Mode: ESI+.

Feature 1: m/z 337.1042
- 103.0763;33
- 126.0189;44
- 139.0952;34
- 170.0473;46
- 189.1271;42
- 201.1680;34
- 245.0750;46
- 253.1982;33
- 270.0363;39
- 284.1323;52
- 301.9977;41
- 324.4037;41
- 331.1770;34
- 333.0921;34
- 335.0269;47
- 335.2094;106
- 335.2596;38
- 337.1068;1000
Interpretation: Tentative composition C20H17O5+. A better scan would help confirm this. tR 5.2 min.

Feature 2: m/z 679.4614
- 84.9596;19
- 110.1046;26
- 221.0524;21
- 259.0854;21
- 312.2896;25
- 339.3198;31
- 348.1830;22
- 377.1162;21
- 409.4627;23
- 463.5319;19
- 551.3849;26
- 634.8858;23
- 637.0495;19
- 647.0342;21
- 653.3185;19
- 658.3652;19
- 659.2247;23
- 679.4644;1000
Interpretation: Tentative composition C33H68NaO12+. Another ion of the same compound would help confirm this. tR 5.2 min.

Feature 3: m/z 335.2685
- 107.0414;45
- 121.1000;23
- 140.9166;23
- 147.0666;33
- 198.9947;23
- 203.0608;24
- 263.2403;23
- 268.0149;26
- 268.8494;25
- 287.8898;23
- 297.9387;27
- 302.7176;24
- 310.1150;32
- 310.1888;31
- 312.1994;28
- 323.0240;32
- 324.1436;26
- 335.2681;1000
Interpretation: Tentative composition C18H36N2NaO2+. Another ion of the same compound would help confirm this. tR 5.3 min.

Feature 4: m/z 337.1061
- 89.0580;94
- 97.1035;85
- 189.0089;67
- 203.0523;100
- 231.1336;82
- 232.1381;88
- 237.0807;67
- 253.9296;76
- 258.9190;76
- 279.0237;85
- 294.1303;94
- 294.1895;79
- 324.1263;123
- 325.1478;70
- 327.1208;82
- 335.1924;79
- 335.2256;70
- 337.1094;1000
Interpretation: Tentative composition C20H17O5+. A better scan would help confirm this. tR 5.0 min.

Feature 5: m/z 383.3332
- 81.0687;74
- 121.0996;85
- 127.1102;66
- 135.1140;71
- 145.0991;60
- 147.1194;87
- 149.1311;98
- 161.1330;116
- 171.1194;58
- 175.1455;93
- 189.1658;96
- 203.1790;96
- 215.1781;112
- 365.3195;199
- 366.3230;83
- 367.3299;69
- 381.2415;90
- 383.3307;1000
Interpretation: Ion formula C27H43O+; adduct and structure open. tR 5.3 min.

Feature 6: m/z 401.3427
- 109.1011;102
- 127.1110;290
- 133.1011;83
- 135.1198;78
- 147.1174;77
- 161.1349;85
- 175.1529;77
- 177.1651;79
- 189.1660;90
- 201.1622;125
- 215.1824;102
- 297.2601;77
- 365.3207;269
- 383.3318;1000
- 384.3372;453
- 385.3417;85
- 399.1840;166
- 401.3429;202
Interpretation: [M+H]+ of C27H44O2; a weak lead is 24-oxocholesterol (LMST01010133), CC(C)C(=O)CCC(C)C1CCC2C3CC=C4CC(O)CCC4(C)C3CCC12C or something close to it. tR 5.3 min.
Candidates for C27H44O2 [M+H]+, with the chance of each: 24-oxocholesterol (LMST01010133), CC(C)C(=O)CCC(C)C1CCC2C3CC=C4CC(O)CCC4(C)C3CCC12C: 0.26; not listed: 0.74

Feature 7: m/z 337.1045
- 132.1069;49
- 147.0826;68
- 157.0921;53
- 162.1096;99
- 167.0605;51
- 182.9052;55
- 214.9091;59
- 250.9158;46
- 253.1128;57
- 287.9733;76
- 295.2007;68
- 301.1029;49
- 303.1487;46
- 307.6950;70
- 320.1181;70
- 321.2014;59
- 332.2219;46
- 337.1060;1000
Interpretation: Tentative composition C20H17O5+. A better scan would help confirm this. tR 5.1 min.

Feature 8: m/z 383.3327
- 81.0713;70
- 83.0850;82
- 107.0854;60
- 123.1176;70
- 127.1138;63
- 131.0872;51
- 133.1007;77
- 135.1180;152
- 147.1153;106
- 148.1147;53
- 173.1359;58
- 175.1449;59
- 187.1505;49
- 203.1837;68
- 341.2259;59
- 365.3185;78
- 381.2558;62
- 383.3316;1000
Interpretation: Tentative composition C27H43O+. tR 5.3 min.

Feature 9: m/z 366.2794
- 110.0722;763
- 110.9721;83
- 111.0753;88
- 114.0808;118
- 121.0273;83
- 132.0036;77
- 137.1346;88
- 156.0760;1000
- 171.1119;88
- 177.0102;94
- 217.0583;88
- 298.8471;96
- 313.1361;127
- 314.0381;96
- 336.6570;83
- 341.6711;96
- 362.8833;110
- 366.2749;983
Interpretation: Tentative composition C20H36N3O3+. tR 5.1 min.
Candidates for C20H35N3O3 [M+H]+, with the chance of each: C14:0 N-Acyl Histidine, CCCCCCCCCCCCCC(=O)NC(Cc1cnc[nH]1)C(=O)O: 0.10; His-C14:0, CCCCCCCCCCCCCC(=O)NC(Cc1ncc[nH]1)C(=O)O: 0.04; not listed: 0.86

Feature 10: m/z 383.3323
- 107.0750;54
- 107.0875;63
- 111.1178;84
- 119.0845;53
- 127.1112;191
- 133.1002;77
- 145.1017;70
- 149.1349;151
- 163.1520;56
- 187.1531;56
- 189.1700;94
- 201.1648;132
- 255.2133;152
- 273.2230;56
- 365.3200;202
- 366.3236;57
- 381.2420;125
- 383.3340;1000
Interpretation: Tentative composition C27H43O+. tR 5.3 min.

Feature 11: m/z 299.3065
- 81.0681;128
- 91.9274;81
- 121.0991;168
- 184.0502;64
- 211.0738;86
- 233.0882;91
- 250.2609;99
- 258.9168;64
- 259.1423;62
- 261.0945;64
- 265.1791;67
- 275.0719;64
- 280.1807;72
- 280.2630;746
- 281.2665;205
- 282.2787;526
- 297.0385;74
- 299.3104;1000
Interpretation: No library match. Tentative formulas, best first: C18H39N2O+ 0.13. Precursor loses NH3 to 282.2787. tR 5.1 min.

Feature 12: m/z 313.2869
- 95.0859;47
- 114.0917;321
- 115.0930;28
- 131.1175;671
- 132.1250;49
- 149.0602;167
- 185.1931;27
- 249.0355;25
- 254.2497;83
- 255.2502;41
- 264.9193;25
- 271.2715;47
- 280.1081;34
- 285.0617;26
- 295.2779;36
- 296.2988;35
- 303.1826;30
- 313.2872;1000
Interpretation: C18H37N2O2+; most likely C18H36N2O2 as [M+H]+. No structure assigned. tR 5.3 min.
Candidates for C18H36N2O2 [M+H]+, with the chance of each: N-(6-amino-6-oxohexyl)dodecanamide, CCCCCCCCCCCC(=O)NCCCCCC(N)=O: 0.18; CCCCCCCCCCCC(=O)NCCCCNC(C)=O (in silico): 0.11; not listed: 0.71

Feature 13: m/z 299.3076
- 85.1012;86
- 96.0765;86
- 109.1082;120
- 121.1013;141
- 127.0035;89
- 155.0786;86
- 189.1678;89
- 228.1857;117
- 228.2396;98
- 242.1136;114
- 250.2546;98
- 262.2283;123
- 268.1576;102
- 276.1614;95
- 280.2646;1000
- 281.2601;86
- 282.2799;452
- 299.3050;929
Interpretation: Ion formula C18H39N2O+; adduct and structure open. A better scan would help confirm this. Some main peaks are unassigned, so the spectrum may be mixed. tR 5.2 min.

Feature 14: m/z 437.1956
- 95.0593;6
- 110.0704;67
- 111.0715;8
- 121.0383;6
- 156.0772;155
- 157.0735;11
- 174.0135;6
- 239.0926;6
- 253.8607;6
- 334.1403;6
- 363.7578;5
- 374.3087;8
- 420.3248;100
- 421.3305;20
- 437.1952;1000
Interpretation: C24H30NaO6+; most likely C24H30O6 as [M+Na]+. No structure assigned. Another ion of the same compound would help confirm this. tR 5.0 min.

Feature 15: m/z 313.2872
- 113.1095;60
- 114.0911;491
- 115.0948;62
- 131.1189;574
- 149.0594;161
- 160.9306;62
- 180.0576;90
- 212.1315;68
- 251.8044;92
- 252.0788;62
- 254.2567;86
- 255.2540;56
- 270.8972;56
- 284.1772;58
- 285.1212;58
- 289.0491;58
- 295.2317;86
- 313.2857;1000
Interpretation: Tentative composition C18H37N2O2+. A better scan would help confirm this. tR 5.3 min.
Candidates for C18H36N2O2 [M+H]+, with the chance of each: CCCCCCCCCCCC(=O)NCCCCNC(C)=O (in silico): 0.09; N-(6-amino-6-oxohexyl)dodecanamide, CCCCCCCCCCCC(=O)NCCCCCC(N)=O: 0.07; not listed: 0.84

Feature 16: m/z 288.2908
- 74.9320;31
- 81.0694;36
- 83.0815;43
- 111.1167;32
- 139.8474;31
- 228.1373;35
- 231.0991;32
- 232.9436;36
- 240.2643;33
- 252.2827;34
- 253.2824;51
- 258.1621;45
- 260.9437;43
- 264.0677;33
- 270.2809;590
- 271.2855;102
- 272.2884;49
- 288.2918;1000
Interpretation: C17H38NO2+; most likely C17H37NO2 as [M+H]+. No structure assigned. tR 5.2 min.

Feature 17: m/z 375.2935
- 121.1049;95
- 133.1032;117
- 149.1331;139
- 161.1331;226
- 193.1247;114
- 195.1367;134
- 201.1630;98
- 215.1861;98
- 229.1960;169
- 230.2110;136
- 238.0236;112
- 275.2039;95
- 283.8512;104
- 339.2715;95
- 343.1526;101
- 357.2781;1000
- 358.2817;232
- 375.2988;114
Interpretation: Tentative composition C24H39O3+. tR 5.2 min.

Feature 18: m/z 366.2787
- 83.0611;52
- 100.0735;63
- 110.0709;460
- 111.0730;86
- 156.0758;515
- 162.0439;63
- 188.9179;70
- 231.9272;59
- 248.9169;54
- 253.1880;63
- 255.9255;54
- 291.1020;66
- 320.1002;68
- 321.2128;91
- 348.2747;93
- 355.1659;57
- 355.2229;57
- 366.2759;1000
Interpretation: [M+H]+ of C20H35N3O3; a weak lead is His-C14:0, CCCCCCCCCCCCCC(=O)NC(Cc1ncc[nH]1)C(=O)O or something close to it. Class: Carboxylic acids and derivatives. tR 5.1 min.
Candidates for C20H35N3O3 [M+H]+, with the chance of each: C14:0 N-Acyl Histidine, CCCCCCCCCCCCCC(=O)NC(Cc1cnc[nH]1)C(=O)O: 0.15; His-C14:0, CCCCCCCCCCCCCC(=O)NC(Cc1ncc[nH]1)C(=O)O: 0.12; not listed: 0.73

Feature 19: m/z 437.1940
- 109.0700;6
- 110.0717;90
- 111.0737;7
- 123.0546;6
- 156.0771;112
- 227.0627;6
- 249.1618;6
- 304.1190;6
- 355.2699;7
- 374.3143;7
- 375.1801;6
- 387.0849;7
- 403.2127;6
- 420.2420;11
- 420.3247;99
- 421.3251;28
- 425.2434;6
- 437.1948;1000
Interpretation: C24H30NaO6+; most likely C24H30O6 as [M+Na]+. No structure assigned. Another ion of the same compound would help confirm this. tR 5.1 min.

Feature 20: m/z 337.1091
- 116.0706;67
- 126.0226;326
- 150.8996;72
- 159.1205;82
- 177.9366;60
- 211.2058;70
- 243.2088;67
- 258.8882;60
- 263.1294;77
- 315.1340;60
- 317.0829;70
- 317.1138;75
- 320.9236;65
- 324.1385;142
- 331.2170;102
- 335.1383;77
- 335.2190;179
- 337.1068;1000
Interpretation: Ion formula C20H17O5+; adduct and structure open. A better scan would help confirm this. tR 5.1 min.

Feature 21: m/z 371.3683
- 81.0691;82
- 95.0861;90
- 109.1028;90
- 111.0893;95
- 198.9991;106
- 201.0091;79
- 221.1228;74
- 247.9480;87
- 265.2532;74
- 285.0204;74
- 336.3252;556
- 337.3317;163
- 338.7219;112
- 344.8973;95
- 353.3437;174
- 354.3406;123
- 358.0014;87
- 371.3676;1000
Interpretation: Tentative composition C22H47N2O2+. A better scan would help confirm this. tR 5.0 min.

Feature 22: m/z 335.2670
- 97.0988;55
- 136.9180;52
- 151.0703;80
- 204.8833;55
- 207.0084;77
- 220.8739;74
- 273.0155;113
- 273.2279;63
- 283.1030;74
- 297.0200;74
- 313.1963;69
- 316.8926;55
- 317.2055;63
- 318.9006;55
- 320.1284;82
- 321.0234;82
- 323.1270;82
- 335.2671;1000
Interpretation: Tentative composition C18H36N2NaO2+. Another ion of the same compound would help confirm this. tR 5.3 min.

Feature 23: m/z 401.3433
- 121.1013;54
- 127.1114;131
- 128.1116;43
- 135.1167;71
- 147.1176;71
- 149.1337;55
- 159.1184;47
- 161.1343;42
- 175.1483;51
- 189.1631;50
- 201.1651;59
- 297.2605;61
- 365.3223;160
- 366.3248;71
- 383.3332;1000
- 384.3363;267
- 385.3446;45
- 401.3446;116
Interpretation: [M+H]+ of C27H44O2; a weak lead is 24-oxocholesterol (LMST01010133), CC(C)C(=O)CCC(C)C1CCC2C3CC=C4CC(O)CCC4(C)C3CCC12C or something close to it. tR 5.3 min.
Candidates for C27H44O2 [M+H]+, with the chance of each: 24-oxocholesterol (LMST01010133), CC(C)C(=O)CCC(C)C1CCC2C3CC=C4CC(O)CCC4(C)C3CCC12C: 0.27; not listed: 0.73

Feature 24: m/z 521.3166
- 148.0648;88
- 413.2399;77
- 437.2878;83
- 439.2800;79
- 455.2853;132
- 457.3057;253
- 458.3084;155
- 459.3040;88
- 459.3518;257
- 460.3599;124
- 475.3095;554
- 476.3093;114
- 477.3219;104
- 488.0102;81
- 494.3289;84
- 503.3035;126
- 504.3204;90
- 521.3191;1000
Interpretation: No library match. Formula: undetermined. Precursor loses H2O to 503.3035, CH2O2 to 475.3095. tR 5.3 min.

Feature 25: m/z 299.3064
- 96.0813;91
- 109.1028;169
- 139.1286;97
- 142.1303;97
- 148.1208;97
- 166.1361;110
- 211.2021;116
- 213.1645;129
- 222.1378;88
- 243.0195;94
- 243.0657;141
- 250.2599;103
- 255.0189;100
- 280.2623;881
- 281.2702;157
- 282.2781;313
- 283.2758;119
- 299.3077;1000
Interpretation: C18H39N2O+; most likely C18H38N2O as [M+H]+. No structure assigned. tR 5.1 min.

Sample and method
Sample origin: Homo sapiens
Acquired on: impact
Run details: material: feces; time: day 2; clinical group: healthy; method: C18 reverse phase, ESI positive, Maxis Impact HD; extract: ethanol-water (9:1)
Data set: Malawi Legume Study
Keywords: Stool, metabolomics
MassIVE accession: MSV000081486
